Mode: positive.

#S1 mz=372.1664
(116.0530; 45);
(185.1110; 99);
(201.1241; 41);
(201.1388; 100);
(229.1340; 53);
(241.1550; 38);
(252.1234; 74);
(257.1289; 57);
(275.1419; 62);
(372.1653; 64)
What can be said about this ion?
The ion is C17H26NO8+. This scan alone may not settle the call. Much of the strong signal is not assigned to this ion. Elutes at 2.6 min.

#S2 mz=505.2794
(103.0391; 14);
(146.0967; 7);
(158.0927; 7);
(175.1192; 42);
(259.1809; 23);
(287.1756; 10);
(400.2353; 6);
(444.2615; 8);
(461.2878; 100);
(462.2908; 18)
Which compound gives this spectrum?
C24H37N6O6+; most likely C24H36N6O6 as [M+H]+. No structure assigned. Estimated probability 0.87. Elutes at 2.7 min.
Fragment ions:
- 103.0391 = C4H7O3+
- 146.0967 = C10H12N+
- 158.0927 = C6H12N3O2+
- 175.1192 = C6H15N4O2+
- 259.1809 = C16H23N2O+
- 287.1756 = C17H23N2O2+
- 400.2353 = C21H30N5O3+
- 444.2615 = C23H34N5O4+ loss of CH3NO2
- 461.2878 = C23H37N6O4+ loss of CO2

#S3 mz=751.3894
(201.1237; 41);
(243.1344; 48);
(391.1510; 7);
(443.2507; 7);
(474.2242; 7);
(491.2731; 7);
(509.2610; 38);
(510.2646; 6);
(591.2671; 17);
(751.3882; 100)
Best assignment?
Formula: undetermined. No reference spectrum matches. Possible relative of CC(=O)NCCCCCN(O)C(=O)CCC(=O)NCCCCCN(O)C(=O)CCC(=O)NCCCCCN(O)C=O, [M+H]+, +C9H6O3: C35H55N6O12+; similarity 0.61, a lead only. Elutes at 2.6 min.

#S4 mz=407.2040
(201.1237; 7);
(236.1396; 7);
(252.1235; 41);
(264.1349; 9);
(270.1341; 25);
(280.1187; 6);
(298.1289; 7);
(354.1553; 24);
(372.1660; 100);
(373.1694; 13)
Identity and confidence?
Mass differences fit H2O + NH3 to 372.1660. Formula: undetermined. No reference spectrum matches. Elutes at 2.6 min.

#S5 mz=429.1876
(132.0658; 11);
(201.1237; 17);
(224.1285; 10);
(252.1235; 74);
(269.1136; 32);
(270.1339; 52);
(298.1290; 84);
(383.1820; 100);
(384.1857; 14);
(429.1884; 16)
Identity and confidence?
Tentative composition C19H29N2O9+. Another ion of the same compound would help confirm this. Estimated probability 0.73. Elutes at 2.6 min.
Fragment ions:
- 132.0658 = C5H10NO3+
- 224.1285 = C12H18NO3+
- 252.1235 = C13H18NO4+
- 269.1136 = C12H17N2O5+
- 270.1339 = C13H20NO5+
- 298.1290 = C14H20NO6+
- 383.1820 = C18H27N2O7+ loss of CH2O2
- 429.1884 = precursor

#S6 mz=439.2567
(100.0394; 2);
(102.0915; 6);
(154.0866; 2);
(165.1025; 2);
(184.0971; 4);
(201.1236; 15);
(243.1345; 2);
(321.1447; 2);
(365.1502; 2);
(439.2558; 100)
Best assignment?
Tentative composition C21H35N4O6+. Estimated probability 0.64. Elutes at 2.5 min.
Fragment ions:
- 100.0394 = C4H6NO2+
- 102.0915 = C5H12NO+
- 154.0866 = C8H12NO2+
- 165.1025 = C9H13N2O+
- 184.0971 = C9H14NO3+
- 243.1345 = C11H19N2O4+
- 321.1447 = C16H21N2O5+
- 439.2558 = precursor

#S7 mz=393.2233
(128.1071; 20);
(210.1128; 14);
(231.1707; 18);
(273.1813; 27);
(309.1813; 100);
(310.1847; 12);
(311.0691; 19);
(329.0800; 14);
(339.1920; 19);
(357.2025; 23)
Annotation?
Tentative composition C17H33N2O8+. Estimated probability 0.67. Elutes at 2.6 min.
Fragment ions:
- 128.1071 = C7H14NO+
- 210.1128 = C11H16NO3+
- 231.1707 = C11H23N2O3+
- 273.1813 = C13H25N2O4+
- 309.1813 = C16H25N2O4+ loss of CH8O4
- 339.1920 = C17H27N2O5+ loss of 3 H2O
- 357.2025 = C17H29N2O6+ loss of 2 H2O

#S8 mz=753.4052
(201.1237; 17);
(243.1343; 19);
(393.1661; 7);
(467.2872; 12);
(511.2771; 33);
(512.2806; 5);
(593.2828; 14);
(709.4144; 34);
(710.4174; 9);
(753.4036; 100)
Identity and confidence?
Mass differences fit CO2 to 709.4144. Formula: undetermined. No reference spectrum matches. Elutes at 2.6 min.

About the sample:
Organism: Streptomyces sp. BK340
Mass spectrometer: Q Exactive
Study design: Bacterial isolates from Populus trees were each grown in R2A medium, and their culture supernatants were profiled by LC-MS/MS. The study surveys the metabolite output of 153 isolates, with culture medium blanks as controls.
This injection: material: culture supernatant; extract: methanol-water (1:1); medium: R2A; strain: Streptomyces sp. BK340; method: C18 reverse phase, positive mode, Q Exactive
Study: Populus trees 153 microbial isolates
Keywords: Populus tree, Plant-microbiome
Accession: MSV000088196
